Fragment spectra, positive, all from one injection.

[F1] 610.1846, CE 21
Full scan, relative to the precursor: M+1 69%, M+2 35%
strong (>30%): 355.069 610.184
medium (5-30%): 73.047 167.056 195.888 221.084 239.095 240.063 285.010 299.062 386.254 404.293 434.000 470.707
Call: Likely siloxane background ion. A better scan would help confirm this. (p = 0.93). Retention 2.3 min.

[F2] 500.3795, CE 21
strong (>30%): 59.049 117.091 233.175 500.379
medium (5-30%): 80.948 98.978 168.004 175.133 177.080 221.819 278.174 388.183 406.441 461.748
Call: Likely PPG (8), CC(O)COC(C)COC(C)COC(C)COC(C)COC(C)COC(C)COC(C)CO (C24H50O9, [M+NH4]+). (p = 0.77). Retention 2.3 min.
Structure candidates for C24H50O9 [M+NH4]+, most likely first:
PPG (8), CC(O)COC(C)COC(C)COC(C)COC(C)COC(C)COC(C)COC(C)CO, p=0.77
none of these, p=0.23

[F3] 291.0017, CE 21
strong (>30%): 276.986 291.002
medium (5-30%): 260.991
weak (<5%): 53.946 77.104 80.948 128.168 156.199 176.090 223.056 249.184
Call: Candidate ion formulas, none certain: C14H12BrO2+, score 0.47. Losses from the precursor: CH2O to 260.991. Retention 2.3 min.

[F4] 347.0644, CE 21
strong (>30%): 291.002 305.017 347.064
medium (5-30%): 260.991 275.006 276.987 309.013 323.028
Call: Candidate ion formulas, none certain: C12H16N2O8P+, score 0.15; C18H20BrO2+, score 0.11. Losses from the precursor: C3H6 to 305.017, C4H8 to 291.002. Retention 2.3 min.

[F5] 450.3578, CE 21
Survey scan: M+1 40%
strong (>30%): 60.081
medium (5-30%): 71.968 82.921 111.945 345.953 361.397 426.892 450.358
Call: Ion formula probably C27H48NO4+. A better scan would help confirm this. (p = 0.80). Retention 2.3 min.

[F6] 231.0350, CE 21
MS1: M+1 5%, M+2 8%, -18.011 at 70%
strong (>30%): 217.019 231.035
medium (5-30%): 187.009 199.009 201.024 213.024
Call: Likely metal adduct ion. (p = 0.51). Retention 2.3 min.

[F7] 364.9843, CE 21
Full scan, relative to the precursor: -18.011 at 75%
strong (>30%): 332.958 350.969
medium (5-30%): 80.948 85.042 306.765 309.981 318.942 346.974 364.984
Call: Likely inorganic or metal-containing ion. (p = 0.80). Retention 2.3 min.

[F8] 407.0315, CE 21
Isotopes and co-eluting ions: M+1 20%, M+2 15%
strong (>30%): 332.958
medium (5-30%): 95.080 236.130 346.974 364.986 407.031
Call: Likely inorganic or metal-containing ion. (p = 0.65). Retention 2.3 min.

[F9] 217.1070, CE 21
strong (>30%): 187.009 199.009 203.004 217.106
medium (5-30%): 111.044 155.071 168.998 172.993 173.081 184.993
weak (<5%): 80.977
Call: Ion formula probably C10H17O5+. This spectrum alone may not be enough to confirm it. The spectrum may be mixed. Retention 2.3 min.

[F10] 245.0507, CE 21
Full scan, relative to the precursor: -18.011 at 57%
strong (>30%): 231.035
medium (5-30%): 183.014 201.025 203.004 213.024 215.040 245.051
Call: Candidate ion formulas, none certain: C10H14ClN2OS+, score 0.72; C9H14N2O2PS+, score 0.26. Top candidate: [M+H]+ of C10H13ClN2OS. If C10H14ClN2OS+: fragments: 231.035 C9H12ClN2OS+, 213.024 C9H10ClN2S+. Losses from the precursor: CH4O to 213.024. Retention 2.4 min.

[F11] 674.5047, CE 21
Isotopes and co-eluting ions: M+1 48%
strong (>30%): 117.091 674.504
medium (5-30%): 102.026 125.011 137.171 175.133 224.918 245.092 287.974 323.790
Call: Ion formula C33H72NO12+; adduct and structure open. Class: Organooxygen compounds. A better scan would help confirm this. (p = 0.96). Retention 2.3 min.

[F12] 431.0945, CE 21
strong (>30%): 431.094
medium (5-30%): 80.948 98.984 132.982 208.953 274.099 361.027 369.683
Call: Likely inorganic or metal-containing ion. (p = 0.65) The spectrum may be mixed. Retention 2.3 min.

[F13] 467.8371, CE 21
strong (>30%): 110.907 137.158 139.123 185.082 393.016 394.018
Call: Likely inorganic or metal-containing ion. A better scan would help confirm this. (p = 0.78). Retention 2.4 min.

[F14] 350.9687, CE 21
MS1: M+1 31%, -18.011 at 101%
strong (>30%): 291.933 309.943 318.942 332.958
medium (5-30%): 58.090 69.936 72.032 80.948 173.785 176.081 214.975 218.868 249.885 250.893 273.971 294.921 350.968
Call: Likely inorganic or metal-containing ion. (p = 0.65). Retention 2.3 min.

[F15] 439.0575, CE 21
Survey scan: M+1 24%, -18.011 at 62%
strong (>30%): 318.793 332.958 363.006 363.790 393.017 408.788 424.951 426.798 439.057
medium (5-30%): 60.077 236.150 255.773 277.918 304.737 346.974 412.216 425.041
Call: Likely inorganic or metal-containing ion. (p = 0.65). Retention 2.3 min.

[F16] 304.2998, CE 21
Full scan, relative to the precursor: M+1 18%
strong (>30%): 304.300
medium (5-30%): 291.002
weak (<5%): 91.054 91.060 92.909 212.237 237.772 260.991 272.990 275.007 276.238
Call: Fragment formulas: 212.237 C14H30N+, 91.054 C7H7+. Ion formula probably C21H38N+. Retention 2.3 min.

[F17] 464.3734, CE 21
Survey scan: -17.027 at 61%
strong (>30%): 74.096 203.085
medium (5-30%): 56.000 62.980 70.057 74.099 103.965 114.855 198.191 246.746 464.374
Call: Ion formula probably C28H50NO4+. Retention 2.3 min.

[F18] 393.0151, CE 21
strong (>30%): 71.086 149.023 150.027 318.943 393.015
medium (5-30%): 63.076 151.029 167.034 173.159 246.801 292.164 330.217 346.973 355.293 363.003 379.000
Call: Not annotated. The spectrum may be mixed. Retention 2.3 min.

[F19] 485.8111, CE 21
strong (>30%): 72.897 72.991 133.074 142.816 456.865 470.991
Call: Likely inorganic or metal-containing ion. A better scan would help confirm this. (p = 0.78). Retention 2.4 min.

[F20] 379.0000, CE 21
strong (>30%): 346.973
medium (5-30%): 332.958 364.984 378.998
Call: Likely inorganic or metal-containing ion. (p = 0.80). Retention 2.3 min.

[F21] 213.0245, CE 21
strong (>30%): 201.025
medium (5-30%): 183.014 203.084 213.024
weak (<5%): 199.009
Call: Candidate ion formulas, none certain: C6H13O4S2+, score 0.47; C9H10ClN2S+, score 0.25. Losses from the precursor: CH2O to 183.014. Retention 2.3 min.

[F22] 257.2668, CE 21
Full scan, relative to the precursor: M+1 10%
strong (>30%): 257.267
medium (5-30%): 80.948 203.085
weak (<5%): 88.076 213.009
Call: Likely inorganic or metal-containing ion. A better scan would help confirm this. (p = 0.78). Retention 2.4 min.

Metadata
Source: Homo sapiens; human cytomegalovirus
Instrument: Thermo Orbitrap Exploris 240
Study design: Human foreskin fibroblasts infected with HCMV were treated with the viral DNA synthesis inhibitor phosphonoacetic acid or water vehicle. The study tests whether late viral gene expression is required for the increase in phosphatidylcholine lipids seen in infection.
Method: positive mode, reversed phase C18
Material: cultured primary fibroblast cells
Time: 72 hours post infection
Treatment: HCMV infection with vehicle (water)
Strain: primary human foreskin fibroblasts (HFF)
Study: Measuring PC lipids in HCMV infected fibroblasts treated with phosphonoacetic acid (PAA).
